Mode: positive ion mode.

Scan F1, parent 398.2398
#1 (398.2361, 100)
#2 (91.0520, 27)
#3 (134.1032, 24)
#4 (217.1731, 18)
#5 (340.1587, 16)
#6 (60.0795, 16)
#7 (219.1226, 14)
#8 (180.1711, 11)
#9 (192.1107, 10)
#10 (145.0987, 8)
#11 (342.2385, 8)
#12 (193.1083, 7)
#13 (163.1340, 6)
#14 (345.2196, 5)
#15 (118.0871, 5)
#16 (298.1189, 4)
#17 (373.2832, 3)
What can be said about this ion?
Small ions: 118.0871 C5H12NO2+, 60.0795 C3H10N+. Formula: undetermined. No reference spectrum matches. Retention time: 5.3 min.

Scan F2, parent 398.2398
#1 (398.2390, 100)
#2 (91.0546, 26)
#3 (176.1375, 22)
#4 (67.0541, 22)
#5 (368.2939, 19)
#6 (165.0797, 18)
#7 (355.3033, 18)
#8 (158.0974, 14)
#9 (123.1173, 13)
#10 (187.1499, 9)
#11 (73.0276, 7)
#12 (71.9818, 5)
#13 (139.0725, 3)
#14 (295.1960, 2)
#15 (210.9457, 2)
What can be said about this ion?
Small ions: 123.1173 C9H15+, 91.0546 C7H7+, 73.0276 C3H5O2+, 67.0541 C5H7+. Possible markers: 91.0546 (benzyl or tropylium). Formula: undetermined. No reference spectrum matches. Retention time: 5.6 min.

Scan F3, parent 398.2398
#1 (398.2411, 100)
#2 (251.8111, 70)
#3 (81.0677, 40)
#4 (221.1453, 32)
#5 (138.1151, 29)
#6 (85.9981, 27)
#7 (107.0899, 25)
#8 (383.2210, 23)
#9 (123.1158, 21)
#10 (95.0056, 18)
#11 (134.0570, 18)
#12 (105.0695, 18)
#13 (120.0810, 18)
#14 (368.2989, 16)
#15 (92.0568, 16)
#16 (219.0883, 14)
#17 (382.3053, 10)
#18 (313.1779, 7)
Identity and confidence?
Ion formula probably C23H32N3O3+. A better scan would help confirm this. Retention time: 5.5 min.

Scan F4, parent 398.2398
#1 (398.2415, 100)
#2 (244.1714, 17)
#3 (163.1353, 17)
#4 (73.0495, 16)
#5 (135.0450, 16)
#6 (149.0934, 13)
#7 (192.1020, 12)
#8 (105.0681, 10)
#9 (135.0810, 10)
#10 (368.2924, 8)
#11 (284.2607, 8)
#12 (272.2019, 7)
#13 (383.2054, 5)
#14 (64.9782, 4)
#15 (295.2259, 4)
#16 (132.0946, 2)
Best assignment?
Ion formula probably C23H32N3O3+. A better scan would help confirm this. Estimated probability 0.75. Retention time: 5.6 min.
Annotated peaks: 398.2415 = C23H32N3O3+ precursor; 272.2019 = C18H26NO+; 244.1714 = C16H22NO+; 192.1020 = C11H14NO2+; 135.0810 = C9H11O+; 135.0450 = C8H7O2+

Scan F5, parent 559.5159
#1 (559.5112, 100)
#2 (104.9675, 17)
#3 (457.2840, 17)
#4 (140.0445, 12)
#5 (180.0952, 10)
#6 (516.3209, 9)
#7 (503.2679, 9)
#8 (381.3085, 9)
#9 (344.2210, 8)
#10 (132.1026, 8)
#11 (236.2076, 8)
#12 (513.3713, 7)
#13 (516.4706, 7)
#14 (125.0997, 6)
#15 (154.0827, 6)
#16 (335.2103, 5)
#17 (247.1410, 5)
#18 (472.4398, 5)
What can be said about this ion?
The ion is C34H68N2NaO2+. This ion alone may not settle the call. Retention time: 5.4 min.

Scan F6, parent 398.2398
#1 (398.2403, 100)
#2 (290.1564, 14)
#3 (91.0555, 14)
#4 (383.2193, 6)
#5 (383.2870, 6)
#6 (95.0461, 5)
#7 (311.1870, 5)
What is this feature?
Ion C21H33N3NaO3+, likely [M+Na]+ of C21H33N3O3; structure open. This ion alone may not settle the call. Estimated probability 0.73. Retention time: 5.9 min.
Annotated peaks: 398.2403 = C21H33N3NaO3+ precursor; 91.0555 = C7H7+

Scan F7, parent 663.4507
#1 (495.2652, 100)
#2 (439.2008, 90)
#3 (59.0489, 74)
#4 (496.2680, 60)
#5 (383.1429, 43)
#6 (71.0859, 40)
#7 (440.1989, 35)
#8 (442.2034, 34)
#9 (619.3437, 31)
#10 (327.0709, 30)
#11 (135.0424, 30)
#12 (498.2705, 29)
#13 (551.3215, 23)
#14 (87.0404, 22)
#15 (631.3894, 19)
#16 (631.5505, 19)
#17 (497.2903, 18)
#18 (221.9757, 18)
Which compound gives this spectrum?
The ion is C42H64O4P+. Much of the strong signal is not assigned to this ion. Retention time: 5.3 min.

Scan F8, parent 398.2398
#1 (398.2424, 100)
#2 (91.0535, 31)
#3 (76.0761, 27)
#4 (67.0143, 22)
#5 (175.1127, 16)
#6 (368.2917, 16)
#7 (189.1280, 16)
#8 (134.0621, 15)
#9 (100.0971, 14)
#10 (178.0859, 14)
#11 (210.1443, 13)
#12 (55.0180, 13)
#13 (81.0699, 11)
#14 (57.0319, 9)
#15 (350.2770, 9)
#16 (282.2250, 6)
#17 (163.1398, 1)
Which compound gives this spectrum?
Small ions: 81.0699 C6H9+, 76.0761 C3H10NO+, 57.0319 C3H5O+, 55.0180 C3H3O+. Formula: undetermined. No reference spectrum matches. Retention time: 5.4 min.

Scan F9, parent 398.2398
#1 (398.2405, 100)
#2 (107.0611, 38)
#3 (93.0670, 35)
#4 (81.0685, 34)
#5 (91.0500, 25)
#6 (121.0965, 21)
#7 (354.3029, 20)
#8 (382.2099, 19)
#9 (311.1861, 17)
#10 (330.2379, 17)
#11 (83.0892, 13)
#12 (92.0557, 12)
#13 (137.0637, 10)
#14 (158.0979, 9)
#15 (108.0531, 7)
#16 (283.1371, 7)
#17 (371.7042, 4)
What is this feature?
Ion formula probably C23H32N3O3+. A better scan would help confirm this. Estimated probability 0.60. Retention time: 5.8 min.
Annotated peaks: 398.2405 = C23H32N3O3+ precursor; 382.2099 = C22H28N3O3+ (CH4 lost); 121.0965 = C4H13N2O2+; 107.0611 = C6H7N2+; 93.0670 = C2H9N2O2+; 91.0500 = C2H7N2O2+; 81.0685 = C6H9+

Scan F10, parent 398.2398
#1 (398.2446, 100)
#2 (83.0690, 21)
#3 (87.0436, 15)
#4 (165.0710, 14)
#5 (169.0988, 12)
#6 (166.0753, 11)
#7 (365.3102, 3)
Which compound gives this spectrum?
Ion C21H33N3NaO3+, likely [M+Na]+ of C21H33N3O3; structure open. This ion alone may not settle the call. Estimated probability 0.77. Retention time: 5.8 min.
Annotated peaks: 398.2446 = C21H33N3NaO3+ precursor; 165.0710 = C13H9+; 87.0436 = C4H7O2+

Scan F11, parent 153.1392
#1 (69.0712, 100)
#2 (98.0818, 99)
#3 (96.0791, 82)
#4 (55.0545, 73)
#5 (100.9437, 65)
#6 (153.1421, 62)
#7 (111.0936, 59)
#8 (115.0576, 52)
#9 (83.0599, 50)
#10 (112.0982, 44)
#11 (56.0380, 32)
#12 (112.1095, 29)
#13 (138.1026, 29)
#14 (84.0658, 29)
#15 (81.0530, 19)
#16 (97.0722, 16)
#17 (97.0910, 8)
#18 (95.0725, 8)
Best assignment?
Losses from the precursor: C3H6 to 111.0936. Small ions: 69.0712 C5H9+, 55.0545 C4H7+. Formula: undetermined. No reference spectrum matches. Retention time: 5.3 min.

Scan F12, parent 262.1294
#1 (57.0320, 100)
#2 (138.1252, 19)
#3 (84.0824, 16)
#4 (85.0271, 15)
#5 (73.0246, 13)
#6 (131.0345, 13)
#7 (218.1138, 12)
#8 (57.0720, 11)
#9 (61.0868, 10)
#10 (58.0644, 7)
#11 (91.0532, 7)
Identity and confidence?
Small ions: 58.0644 C3H8N+, 57.0320 C3H5O+. Tentative formulas, best first: C11H20NO6+ (score 0.22, explains 59%). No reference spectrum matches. Retention time: 5.5 min.

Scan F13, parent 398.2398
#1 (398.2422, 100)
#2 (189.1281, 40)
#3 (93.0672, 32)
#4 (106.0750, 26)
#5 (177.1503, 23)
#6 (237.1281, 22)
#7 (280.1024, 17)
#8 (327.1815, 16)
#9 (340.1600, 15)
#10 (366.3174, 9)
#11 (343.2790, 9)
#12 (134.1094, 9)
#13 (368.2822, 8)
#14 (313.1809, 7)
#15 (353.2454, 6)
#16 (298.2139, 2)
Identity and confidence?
Ion formula probably C23H32N3O3+. A better scan would help confirm this. Estimated probability 0.61. Retention time: 5.8 min.
Annotated peaks: 398.2422 = C23H32N3O3+ precursor; 313.1809 = C20H25O3+ (C3H7N3 lost); 237.1281 = C17H17O+; 189.1281 = C13H17O+; 93.0672 = C2H9N2O2+

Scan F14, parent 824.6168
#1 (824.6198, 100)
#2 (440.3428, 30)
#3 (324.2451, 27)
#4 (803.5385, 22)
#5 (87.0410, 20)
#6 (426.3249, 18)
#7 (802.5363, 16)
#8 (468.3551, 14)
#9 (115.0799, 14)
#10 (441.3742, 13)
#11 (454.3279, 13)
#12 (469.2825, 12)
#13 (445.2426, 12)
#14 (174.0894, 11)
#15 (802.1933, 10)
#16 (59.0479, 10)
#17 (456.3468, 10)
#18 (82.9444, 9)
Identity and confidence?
Small ions: 59.0479 C3H7O+. Formula: undetermined. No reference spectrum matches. Retention time: 5.6 min.

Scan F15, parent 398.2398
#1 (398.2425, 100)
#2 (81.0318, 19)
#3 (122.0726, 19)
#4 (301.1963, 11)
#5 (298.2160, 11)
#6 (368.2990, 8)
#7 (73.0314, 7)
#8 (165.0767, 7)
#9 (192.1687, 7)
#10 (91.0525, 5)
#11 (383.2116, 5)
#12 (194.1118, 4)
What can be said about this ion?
Ion formula probably C23H32N3O3+. A better scan would help confirm this. Estimated probability 0.67. Retention time: 5.7 min.
Annotated peaks: 398.2425 = C23H32N3O3+ precursor; 298.2160 = C20H28NO+; 192.1687 = C8H22N3O2+

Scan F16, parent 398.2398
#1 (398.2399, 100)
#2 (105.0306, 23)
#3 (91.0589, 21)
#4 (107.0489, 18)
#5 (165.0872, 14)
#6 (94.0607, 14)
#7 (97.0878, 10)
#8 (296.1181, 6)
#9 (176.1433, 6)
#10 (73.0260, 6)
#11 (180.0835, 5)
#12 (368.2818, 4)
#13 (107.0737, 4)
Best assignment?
Ion formula probably C23H32N3O3+. A better scan would help confirm this. Estimated probability 0.72. Retention time: 5.7 min.
Annotated peaks: 398.2399 = C23H32N3O3+ precursor; 176.1433 = C12H18N+; 107.0489 = C7H7O+; 105.0306 = C2H5N2O3+

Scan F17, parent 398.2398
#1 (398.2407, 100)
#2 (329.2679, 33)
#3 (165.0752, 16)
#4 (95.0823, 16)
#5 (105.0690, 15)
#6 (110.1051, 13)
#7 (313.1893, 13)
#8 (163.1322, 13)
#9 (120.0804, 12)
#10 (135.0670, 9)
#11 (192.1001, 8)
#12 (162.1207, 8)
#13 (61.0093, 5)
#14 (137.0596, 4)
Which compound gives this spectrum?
Ion formula probably C23H32N3O3+. A better scan would help confirm this. Retention time: 5.7 min.

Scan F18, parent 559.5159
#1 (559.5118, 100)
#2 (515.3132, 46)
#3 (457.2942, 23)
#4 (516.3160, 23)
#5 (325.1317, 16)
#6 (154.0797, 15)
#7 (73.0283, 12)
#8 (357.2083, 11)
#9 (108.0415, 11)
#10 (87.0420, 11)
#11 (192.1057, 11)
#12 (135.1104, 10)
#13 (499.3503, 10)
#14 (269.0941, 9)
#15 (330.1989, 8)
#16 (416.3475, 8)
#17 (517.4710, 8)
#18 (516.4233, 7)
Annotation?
The ion is C34H68N2NaO2+. This ion alone may not settle the call. Retention time: 5.3 min.

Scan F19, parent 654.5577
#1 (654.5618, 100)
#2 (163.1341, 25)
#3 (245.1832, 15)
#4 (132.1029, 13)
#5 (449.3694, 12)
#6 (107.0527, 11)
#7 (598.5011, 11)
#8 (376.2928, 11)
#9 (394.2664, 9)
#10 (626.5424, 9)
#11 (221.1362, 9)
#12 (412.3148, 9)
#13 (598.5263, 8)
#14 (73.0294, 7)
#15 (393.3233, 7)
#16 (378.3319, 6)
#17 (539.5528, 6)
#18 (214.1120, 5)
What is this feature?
Small ions: 132.1029 C6H14NO2+, 73.0294 C3H5O2+. Formula: undetermined. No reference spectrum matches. Retention time: 5.9 min.

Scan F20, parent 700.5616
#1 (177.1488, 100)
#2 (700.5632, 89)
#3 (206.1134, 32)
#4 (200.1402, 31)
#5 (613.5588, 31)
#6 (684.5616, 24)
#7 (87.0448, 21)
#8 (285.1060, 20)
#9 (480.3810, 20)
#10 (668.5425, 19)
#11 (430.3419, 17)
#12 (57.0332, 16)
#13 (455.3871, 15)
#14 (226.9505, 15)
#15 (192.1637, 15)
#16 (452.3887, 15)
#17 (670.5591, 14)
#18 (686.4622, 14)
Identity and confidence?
Tentative formulas, best first: C40H79NO6P+ (score 0.54, explains 78%). The first would be C40H78NO6P as [M+H]+. Assuming C40H79NO6P+: assigned ions: 668.5425 C39H75NO5P+, 480.3810 C25H55NO5P+, 452.3887 C24H55NO4P+, 430.3419 C24H49NO3P+, 177.1488 C9H21O3+, 87.0448 C4H7O2+, 57.0332 C3H5O+. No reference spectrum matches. Retention time: 5.4 min.

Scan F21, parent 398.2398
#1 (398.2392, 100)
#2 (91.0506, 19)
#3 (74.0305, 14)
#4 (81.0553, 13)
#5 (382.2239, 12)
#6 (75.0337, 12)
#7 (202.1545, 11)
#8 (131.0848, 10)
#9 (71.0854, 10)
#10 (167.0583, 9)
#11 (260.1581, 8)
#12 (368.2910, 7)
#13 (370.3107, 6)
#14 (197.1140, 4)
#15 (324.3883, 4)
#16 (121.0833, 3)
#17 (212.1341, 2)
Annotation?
Ion formula probably C23H32N3O3+. A better scan would help confirm this. Estimated probability 0.52. Retention time: 5.5 min.
Annotated peaks: 398.2392 = C23H32N3O3+ precursor; 202.1545 = C9H20N3O2+; 131.0848 = C10H11+; 91.0506 = C2H7N2O2+; 71.0854 = C5H11+

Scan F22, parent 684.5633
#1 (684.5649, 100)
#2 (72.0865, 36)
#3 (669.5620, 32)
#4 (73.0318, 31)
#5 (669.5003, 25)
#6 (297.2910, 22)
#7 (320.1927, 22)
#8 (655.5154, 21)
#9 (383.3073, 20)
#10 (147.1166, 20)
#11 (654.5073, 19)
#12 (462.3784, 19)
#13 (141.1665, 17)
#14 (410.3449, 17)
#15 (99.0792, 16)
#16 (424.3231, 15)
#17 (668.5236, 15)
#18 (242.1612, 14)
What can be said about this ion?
Small ions: 147.1166 C11H15+. Formula: undetermined. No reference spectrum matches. Retention time: 5.9 min.

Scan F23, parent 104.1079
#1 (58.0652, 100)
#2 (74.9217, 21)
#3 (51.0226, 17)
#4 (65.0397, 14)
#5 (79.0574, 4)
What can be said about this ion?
Losses from the precursor: C2H6O to 58.0652. Small ions: 58.0652 C3H8N+. Formula: undetermined. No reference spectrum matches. Retention time: 5.3 min.

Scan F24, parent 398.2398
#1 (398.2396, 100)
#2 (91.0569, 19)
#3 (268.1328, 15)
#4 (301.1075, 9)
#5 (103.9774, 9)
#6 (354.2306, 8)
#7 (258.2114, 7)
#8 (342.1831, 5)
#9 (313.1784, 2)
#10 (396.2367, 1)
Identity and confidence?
Ion formula probably C21H33N3NaO3+. This ion alone may not settle the call. Retention time: 5.9 min.

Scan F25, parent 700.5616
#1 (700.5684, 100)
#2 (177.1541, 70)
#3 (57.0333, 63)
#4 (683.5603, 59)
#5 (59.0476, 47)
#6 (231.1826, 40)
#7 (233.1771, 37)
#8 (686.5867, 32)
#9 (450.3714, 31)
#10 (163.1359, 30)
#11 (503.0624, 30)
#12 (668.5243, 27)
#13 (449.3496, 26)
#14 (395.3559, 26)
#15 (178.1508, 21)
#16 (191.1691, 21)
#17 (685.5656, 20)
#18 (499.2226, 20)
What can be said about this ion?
Small ions: 59.0476 C3H7O+, 57.0333 C3H5O+. Formula: undetermined. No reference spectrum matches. Retention time: 5.6 min.

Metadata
Study organism: Marine sponges, algae and tunicates
Study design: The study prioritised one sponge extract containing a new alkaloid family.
Sample metadata: extract: n-BuOH partition of EtOH extract; material: marine sponge n-BuOH extract; method: UPLC-QTOF MS/MS, Agilent 6545
Project: Marine Specimens Lab
MassIVE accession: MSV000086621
